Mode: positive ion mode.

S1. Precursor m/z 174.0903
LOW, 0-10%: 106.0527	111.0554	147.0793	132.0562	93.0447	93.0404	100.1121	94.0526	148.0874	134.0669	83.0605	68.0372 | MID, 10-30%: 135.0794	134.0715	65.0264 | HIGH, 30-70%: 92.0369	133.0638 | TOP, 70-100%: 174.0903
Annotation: Precursor loses HCN to 147.0793. Fragments with one fitting formula: 134.0715 C7H8N3+, 132.0562 C7H6N3+, 100.1121 C6H14N+. Formula: undetermined. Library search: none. Retention time: 426 s.

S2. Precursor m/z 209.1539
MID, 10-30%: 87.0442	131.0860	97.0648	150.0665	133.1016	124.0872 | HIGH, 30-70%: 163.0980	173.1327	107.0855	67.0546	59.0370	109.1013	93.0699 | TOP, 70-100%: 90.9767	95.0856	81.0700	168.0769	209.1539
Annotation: Precursor loses 2 H2O to 173.1327. Fragments with one fitting formula: 133.1016 C10H13+, 109.1013 C8H13+, 107.0855 C8H11+, 97.0648 C6H9O+, 95.0856 C7H11+, 93.0699 C7H9+, 87.0442 C4H7O2+, 81.0700 C6H9+, 67.0546 C5H7+. Formula: undetermined. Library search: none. Retention time: 430 s.

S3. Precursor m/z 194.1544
LOW, 0-10%: 58.0656 [C3H8N+]	111.0918	136.1205	93.0700 [C7H9+]	107.0857 [C8H11+ loss of C4H9NO]	153.1136	110.0716	133.0863	60.0448 [C2H6NO+]	151.0980	109.0763 | MID, 10-30%: 89.0598	135.0444	124.0873	136.0873	112.0871 | HIGH, 30-70%: 194.1544 [C12H20NO+ (precursor)] | TOP, 70-100%: 135.1171 [C10H15+ loss of C2H5NO]
Annotation: Tentative composition C12H20NO+. Another ion of the same compound would help confirm this. (p = 0.59). Retention time: 432 s.

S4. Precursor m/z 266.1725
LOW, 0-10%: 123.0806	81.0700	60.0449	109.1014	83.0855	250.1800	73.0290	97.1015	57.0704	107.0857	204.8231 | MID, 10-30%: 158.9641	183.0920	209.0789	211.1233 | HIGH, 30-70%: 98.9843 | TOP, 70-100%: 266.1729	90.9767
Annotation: Tentative composition C13H25NNaO3+. Another ion of the same compound would help confirm this. Retention time: 432 s.

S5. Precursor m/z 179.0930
LOW, 0-10%: 135.1171	136.0874 [C7H10N3+ loss of HNCO]	161.0822 [C8H9N4+ loss of H2O]	139.0982	110.0715 [C5H8N3+ loss of C3H3NO]	138.0859	97.0762 [C5H9N2+ loss of C3H2N2O]	138.1029	96.0556 [C4H6N3+ loss of C4H5NO]	120.0560 [C6H6N3+ loss of C2H5NO]	123.0806	116.9722	68.0499 [C4H6N+]	122.0715 [C6H8N3+ loss of C2H3NO] | MID, 10-30%: 95.0605 [C5H7N2+ loss of C3H4N2O]	179.0932 [C8H11N4O+ (precursor)] | TOP, 70-100%: 137.0826 [C6H9N4+ loss of C2H2O]
Annotation: Ion C8H11N4O+, likely [M+H]+ of C8H10N4O; structure open. (p = 0.80). Retention time: 433 s.
Ranked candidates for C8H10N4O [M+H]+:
  10% N-[(Z)-1-pyrazin-2-ylethylideneamino]acetamide, CC(=O)NN=C(C)c1cnccn1
  90% other

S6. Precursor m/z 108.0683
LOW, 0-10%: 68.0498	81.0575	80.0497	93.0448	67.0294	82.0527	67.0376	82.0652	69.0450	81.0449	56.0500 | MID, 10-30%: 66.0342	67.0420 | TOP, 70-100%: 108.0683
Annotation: Precursor loses HCN to 81.0575. Fragments with one fitting formula: 93.0448 C5H5N2+, 80.0497 C5H6N+, 68.0498 C4H6N+, 67.0294 C3H3N2+, 66.0342 C4H4N+. Formula: undetermined. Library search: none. Retention time: 435 s.

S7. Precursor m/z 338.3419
LOW, 0-10%: 85.1015 [C6H13+]	256.2639 [C16H34NO+ loss of C6H10]	123.0807 [C8H11O+] | MID, 10-30%: 74.0969 [C4H12N+]	135.0034	83.0858 [C6H11+]	184.8896	69.0704 [C5H9+]	209.0786	137.0577	81.0701 [C6H9+]	121.1017 [C9H13+]	109.1015 [C8H13+]	265.1048	135.1173 [C10H15+]	97.1013 [C7H13+] | HIGH, 30-70%: 57.0704 [C4H9+] | TOP, 70-100%: 338.3419 [C22H44NO+ (precursor)]
Annotation: Ion C22H44NO+, likely [M+H]+ of C22H43NO; structure open. (p = 0.88). Retention time: 436 s.

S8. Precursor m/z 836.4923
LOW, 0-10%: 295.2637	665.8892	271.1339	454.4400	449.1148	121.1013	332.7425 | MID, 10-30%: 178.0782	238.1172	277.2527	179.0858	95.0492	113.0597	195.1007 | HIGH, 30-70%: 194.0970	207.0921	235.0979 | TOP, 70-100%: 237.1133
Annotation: Fragments with one fitting formula: 121.1013 C9H13+, 113.0597 C6H9O2+, 95.0492 C6H7O+. Formula: undetermined. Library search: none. Retention time: 437 s.

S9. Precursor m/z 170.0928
MID, 10-30%: 72.0447 [C3H6NO+ loss of C4H6N2O]	85.0761 [C4H9N2+ loss of C3H3NO2]	72.0811 [C4H10N+ loss of C3H2N2O2]	111.0442 [C6H7O2+ loss of CH5N3]	126.1029 [C6H12N3+ loss of CO2]	109.0651	110.0714 [C5H8N3+ loss of C2H4O2]	70.0654 [C4H8N+]	111.0807 | HIGH, 30-70%: 59.0609 [C2H7N2+]	124.0873 [C6H10N3+ loss of CH2O2]	113.1074	100.1121	89.0710 [C3H9N2O+ loss of C4H3NO]	98.0714 [C4H8N3+ loss of C3H4O2]	83.0604 [C4H7N2+ loss of C3H5NO2]	154.1340 | TOP, 70-100%: 111.0919 [C6H11N2+ loss of CHNO2]
Annotation: Ion C7H12N3O2+, likely [M+H]+ of C7H11N3O2; structure open. (p = 0.78). Retention time: 438 s.
Ranked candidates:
  6% 1-Methyl-L-histidine, Cn1cnc(CC(N)C(=O)O)c1 as [M+H]+
  6% 3-methylhistidine, C[n+]1c[nH]cc1CC(N)C(=O)O as [M+H]+
  4% 2-(1H-imidazol-5-ylmethylamino)propanoic acid, CC(NCc1cnc[nH]1)C(=O)O as [M+H]+
  84% other

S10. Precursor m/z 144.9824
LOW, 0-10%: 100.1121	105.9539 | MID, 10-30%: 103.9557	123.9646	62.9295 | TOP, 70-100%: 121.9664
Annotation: Reads as inorganic or metal-containing ion. (p = 0.80). Retention time: 439 s.

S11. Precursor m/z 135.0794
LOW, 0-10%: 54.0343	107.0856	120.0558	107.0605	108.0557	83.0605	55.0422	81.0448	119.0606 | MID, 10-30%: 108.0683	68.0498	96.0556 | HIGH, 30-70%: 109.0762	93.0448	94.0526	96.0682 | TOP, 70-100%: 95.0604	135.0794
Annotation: Precursor loses HCN to 108.0683. Fragments with one fitting formula: 120.0558 C6H6N3+, 108.0557 C5H6N3+, 107.0856 C8H11+, 107.0605 C6H7N2+, 96.0556 C4H6N3+, 95.0604 C5H7N2+, 93.0448 C5H5N2+, 81.0448 C4H5N2+, 68.0498 C4H6N+. Formula: undetermined. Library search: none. Retention time: 439 s.

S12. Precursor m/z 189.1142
LOW, 0-10%: 106.0527	147.0669 [C7H7N4+ loss of C3H6]	106.9046	147.9313	163.0979 [C8H11N4+ loss of C2H2]	147.0794 | MID, 10-30%: 124.0872 [C6H10N3+ loss of C4H3N]	66.0342 [C4H4N+]	108.0557 [C5H6N3+ loss of C5H7N]	80.0497 [C5H6N+]	150.0903 [C7H10N4+•]	173.0825 [C9H9N4+ loss of CH4]	122.0715 [C6H8N3+ loss of C4H5N] | HIGH, 30-70%: 107.0605 [C6H7N2+ loss of C4H6N2]	67.0294 [C3H3N2+]	189.1139 [C10H13N4+ (precursor)] | TOP, 70-100%: 149.0824 [C7H9N4+ loss of C3H4]	148.0872 [C8H10N3+ loss of C2H3N]
Annotation: Tentative composition C10H13N4+. (p = 0.69). Retention time: 440 s.

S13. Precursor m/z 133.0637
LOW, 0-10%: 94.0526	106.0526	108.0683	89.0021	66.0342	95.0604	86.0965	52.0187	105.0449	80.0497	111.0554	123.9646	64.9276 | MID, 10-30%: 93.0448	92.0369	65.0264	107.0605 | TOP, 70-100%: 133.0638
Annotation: Precursor loses HCN to 106.0526. Fragments with one fitting formula: 105.0449 C6H5N2+, 93.0448 C5H5N2+, 86.0965 C5H12N+, 66.0342 C4H4N+. Formula: undetermined. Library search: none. Retention time: 441 s.

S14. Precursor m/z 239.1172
LOW, 0-10%: 123.0806 [C8H11O+]	118.0655 [C8H8N+]	211.1230 [C14H15N2+ loss of CO]	90.9767	224.0944 [C14H12N2O+•]	198.0921 [C13H12NO+ loss of C2H3N]	73.0287	94.0651 [C6H8N+]	130.0653 [C9H8N+]	195.1236	200.0940 [C12H12N2O+•]	60.0448 [C2H6NO+]	121.1016	199.0861 [C12H11N2O+ loss of C3H4] | MID, 10-30%: 147.0683 [C9H9NO+•]	89.0598 | HIGH, 30-70%: 146.0603 [C9H8NO+ loss of C6H7N] | TOP, 70-100%: 239.1179 [C15H15N2O+ (precursor)]
Annotation: Ion C15H15N2O+, likely [M+H]+ of C15H14N2O; structure open. This scan alone may not settle the call. (p = 0.79). Retention time: 441 s.
Ranked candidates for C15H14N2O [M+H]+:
  8% 1-methyl-3-(pyridin-4-ylmethyl)-3H-indol-2-one, CN1C(=O)C(Cc2ccncc2)c2ccccc21
  3% 1-methyl-3-(pyridin-3-ylmethyl)-3H-indol-2-one, CN1C(=O)C(Cc2cccnc2)c2ccccc21
  89% other

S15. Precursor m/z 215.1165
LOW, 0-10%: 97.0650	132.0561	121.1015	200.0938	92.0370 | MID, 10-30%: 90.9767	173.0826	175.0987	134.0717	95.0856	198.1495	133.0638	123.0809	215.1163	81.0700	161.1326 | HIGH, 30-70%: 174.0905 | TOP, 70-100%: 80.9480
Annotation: Fragments with one fitting formula: 173.0826 C9H9N4+, 123.0809 C8H11O+, 121.1015 C9H13+, 97.0650 C6H9O+, 95.0856 C7H11+, 81.0700 C6H9+. Formula: undetermined. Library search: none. Retention time: 442 s.

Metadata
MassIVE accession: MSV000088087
